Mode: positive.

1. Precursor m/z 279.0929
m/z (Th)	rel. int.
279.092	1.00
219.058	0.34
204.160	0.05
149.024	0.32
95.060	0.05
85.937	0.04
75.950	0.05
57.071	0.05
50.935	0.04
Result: Ion formula C18H16OP+; adduct and structure open. Retention time: 3.0 min.

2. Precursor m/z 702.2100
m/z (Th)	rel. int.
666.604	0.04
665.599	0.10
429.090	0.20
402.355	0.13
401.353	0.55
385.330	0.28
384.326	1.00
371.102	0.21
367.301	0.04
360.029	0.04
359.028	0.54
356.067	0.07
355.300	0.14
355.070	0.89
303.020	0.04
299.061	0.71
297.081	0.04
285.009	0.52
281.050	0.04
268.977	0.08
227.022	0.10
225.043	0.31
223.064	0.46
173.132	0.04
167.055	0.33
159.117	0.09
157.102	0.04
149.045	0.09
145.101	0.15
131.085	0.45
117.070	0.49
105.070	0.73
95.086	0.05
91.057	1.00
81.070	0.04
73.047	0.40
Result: Likely siloxane background ion. A better scan would help confirm this. Retention time: 3.0 min.

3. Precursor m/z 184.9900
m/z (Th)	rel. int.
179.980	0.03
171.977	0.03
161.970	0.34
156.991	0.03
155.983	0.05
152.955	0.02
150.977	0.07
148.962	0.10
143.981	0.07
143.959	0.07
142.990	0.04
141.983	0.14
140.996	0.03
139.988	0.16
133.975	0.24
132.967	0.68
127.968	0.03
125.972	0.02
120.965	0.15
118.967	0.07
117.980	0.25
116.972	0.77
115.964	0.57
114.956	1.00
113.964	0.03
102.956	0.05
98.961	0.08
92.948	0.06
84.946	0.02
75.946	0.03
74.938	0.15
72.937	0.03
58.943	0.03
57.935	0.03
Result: Likely inorganic or metal-containing ion. Retention time: 3.0 min.

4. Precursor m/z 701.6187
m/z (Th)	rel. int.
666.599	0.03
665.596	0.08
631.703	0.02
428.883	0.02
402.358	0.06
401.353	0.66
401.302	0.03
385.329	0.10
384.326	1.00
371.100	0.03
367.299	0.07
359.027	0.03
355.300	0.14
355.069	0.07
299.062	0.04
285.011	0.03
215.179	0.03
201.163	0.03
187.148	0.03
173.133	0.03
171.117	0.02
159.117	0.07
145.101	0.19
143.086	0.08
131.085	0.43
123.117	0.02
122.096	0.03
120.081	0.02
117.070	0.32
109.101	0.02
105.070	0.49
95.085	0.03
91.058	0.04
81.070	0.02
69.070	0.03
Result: Tentative composition C44H81N2O4+. Retention time: 3.0 min.
Ranked candidates for C44H80N2O4 [M+H]+: CCCCCCC(O)CCCCCCCCCCC(=O)NCc1cccc(CNC(=O)CCCCCCCCCCC(O)CCCCCC)c1: 37% | none of these: 63%
Peak assignments: 105.070 C8H9+ | 117.070 C9H9+ | 131.085 C10H11+ | 143.086 C11H11+ | 145.101 C11H13+ | 159.117 C12H15+ | 355.300 C25H39O+ | 384.326 C26H42NO+ | 401.353 C26H45N2O+ | 665.596 C44H77N2O2+ (loss of 2 H2O)

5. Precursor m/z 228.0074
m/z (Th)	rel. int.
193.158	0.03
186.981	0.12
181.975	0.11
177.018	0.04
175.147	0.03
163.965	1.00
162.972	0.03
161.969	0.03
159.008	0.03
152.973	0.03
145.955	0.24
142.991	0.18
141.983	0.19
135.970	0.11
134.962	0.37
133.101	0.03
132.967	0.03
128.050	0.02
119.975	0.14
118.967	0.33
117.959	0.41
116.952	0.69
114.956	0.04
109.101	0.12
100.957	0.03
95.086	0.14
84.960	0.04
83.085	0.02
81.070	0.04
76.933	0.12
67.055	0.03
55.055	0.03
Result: Likely inorganic or metal-containing ion. Retention time: 3.1 min.

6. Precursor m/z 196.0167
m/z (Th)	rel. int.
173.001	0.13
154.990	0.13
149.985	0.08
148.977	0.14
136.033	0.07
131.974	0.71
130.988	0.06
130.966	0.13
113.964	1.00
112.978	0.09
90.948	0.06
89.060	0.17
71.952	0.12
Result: Probably not a sample metabolite as such: iron adduct ion, FeC6H10N3O+. Retention time: 3.1 min.

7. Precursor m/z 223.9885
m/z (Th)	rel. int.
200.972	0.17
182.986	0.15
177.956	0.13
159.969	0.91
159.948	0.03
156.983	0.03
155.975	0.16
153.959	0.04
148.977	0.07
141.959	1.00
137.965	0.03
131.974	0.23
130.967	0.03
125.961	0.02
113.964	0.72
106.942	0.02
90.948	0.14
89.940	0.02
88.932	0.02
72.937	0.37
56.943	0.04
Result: Likely inorganic or metal-containing ion. Retention time: 3.1 min.

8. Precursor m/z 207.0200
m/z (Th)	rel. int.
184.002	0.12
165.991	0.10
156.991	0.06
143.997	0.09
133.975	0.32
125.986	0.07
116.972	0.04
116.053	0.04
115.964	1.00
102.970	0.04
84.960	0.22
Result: Likely inorganic or metal-containing ion. Retention time: 3.1 min.

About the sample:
Acquired on: Q Exactive
This injection: run type: blank
Dataset: ONR Primary - Rat - fecal
Tags: ONR, Stool, metabolomics, sleep, GNPS
